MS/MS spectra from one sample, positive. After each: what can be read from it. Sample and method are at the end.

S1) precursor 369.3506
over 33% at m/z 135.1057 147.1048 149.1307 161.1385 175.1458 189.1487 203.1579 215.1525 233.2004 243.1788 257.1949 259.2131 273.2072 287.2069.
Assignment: Tentative composition C27H45+. This scan alone may not settle the call. Some main peaks are unassigned, so the spectrum may be mixed. tR 1503 s.

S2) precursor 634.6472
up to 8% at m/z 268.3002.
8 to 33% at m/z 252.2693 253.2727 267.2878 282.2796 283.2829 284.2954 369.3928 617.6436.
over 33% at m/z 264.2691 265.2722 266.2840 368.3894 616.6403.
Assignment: Reads as inorganic or metal-containing ion. This scan alone may not settle the call. (p = 0.78). tR 1504 s.

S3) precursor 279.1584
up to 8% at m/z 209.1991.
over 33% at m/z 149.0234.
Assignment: Ion C16H23O4+, likely [M+H]+ of C16H22O4; structure open. Class: Benzene and substituted derivatives. This scan alone may not settle the call. (p = 0.81). tR 1521 s.
Peaks:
- 149.0234 = C8H5O3+
Candidates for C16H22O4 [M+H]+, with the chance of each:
- Dibutyl phthalate, CCCCOC(=O)c1ccccc1C(=O)OCCCC 0.25
- Diisobutyl phthalate, CC(C)COC(=O)c1ccccc1C(=O)OCC(C)C 0.07
- Octyl hydrogen phthalate, CCCCCCCCOC(=O)c1ccccc1C(=O)O 0.05
- not listed 0.63

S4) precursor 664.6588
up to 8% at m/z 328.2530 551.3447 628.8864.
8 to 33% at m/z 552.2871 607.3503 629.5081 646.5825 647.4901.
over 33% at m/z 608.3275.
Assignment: Tentative composition C43H86NO3+. This scan alone may not settle the call. Some main peaks are unassigned, so the spectrum may be mixed. tR 1525 s.

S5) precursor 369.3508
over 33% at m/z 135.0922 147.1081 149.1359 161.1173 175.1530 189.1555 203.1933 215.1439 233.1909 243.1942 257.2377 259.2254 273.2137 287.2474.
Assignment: Tentative composition C27H45+. This scan alone may not settle the call. Some main peaks are unassigned, so the spectrum may be mixed. tR 1537 s.

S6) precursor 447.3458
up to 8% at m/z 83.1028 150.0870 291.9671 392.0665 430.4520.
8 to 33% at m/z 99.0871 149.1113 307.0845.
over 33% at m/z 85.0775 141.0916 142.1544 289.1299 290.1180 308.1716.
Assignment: Tentative composition C28H47O4+. Some main peaks are unassigned, so the spectrum may be mixed. tR 1539 s.

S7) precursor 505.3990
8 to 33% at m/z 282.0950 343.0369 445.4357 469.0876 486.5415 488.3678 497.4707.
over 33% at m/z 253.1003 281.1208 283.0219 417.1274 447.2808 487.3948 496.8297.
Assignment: Tentative composition C30H53N2O4+. Some main peaks are unassigned, so the spectrum may be mixed. tR 1540 s.

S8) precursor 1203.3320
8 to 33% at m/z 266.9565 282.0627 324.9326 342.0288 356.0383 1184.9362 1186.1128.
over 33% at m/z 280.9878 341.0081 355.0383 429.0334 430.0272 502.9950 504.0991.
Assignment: Reads as siloxane background ion. This scan alone may not settle the call. (p = 0.93). tR 1545 s.

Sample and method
Sample origin: Homo sapiens
Study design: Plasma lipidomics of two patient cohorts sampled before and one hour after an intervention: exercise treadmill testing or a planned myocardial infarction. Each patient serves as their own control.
Material: plasma
Method: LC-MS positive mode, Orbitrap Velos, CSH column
Extract: modified Folch chloroform/methanol
Project: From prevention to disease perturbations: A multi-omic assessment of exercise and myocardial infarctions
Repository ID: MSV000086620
